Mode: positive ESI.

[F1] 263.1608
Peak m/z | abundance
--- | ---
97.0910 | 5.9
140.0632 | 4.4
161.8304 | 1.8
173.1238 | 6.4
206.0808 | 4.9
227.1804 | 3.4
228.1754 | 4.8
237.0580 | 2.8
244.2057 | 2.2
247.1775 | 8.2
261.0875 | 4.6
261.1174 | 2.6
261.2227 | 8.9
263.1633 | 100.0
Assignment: Composition C14H24NaO3+; not identified further. Another ion of the same compound would help confirm this. Retention 300 s.

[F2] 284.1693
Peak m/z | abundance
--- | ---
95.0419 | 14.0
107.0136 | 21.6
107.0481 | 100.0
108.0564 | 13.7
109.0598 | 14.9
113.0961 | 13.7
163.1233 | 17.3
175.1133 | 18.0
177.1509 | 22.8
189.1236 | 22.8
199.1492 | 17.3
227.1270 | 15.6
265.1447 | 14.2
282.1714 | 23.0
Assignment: No confident match or formula. Retention 223 s.

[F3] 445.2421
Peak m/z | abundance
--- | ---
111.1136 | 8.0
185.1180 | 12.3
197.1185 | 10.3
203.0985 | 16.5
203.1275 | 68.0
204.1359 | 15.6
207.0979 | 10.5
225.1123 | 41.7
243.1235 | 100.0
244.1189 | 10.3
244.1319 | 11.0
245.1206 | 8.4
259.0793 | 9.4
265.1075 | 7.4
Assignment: No confident match or formula. Retention 211 s.

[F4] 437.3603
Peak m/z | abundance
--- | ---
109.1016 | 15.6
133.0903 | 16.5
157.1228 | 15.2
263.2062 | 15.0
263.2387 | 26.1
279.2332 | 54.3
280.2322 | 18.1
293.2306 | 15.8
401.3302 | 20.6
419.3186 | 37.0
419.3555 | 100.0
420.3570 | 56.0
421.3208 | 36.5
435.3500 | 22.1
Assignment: Ion formula probably C27H49O4+. Retention 442 s.

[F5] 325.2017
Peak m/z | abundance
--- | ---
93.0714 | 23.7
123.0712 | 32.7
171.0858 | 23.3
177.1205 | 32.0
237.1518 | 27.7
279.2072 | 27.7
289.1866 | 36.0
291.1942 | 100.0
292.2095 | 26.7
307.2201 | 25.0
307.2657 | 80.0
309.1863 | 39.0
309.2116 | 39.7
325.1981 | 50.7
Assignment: Small ions: 93.0714 C7H9+. Retention 323 s.

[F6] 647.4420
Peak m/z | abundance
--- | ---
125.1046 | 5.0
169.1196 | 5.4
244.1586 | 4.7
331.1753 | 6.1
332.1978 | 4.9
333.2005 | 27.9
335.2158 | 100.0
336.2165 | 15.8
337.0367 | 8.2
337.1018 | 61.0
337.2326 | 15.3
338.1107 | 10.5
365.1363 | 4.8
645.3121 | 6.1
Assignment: Ion formula probably C36H64NaO8+. A better scan would help confirm this. Retention 309 s.
Annotated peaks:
169.1196 C8H18NaO2+
333.2005 C18H30NaO4+
335.2158 C18H32NaO4+
337.2326 C18H34NaO4+

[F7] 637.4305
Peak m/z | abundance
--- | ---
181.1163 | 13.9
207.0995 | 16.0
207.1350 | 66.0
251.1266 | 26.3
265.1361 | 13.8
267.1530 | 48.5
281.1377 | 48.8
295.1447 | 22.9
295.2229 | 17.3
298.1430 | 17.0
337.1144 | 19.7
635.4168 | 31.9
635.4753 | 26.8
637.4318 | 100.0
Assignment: Unknown. Retention 445 s.

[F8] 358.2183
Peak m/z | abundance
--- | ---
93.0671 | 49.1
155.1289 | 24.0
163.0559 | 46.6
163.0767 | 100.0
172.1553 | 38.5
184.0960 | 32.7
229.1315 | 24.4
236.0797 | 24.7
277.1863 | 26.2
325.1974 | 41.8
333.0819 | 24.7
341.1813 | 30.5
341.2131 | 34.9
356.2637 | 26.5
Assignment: Ion formula probably C18H32NO6+. A better scan would help confirm this. Some main peaks are unassigned, so the spectrum may be mixed. Retention 254 s.

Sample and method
Sample origin: Homo sapiens
Mass spectrometer: maXis
Study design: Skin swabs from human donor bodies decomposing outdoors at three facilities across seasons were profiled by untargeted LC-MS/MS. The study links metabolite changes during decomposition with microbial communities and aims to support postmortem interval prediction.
This injection: extract: 80% methanol; material: skin swab; method: reverse phase C18, positive ESI, maXis II; treatment: decomposition of donor body outdoors; clinical group: deceased
Title: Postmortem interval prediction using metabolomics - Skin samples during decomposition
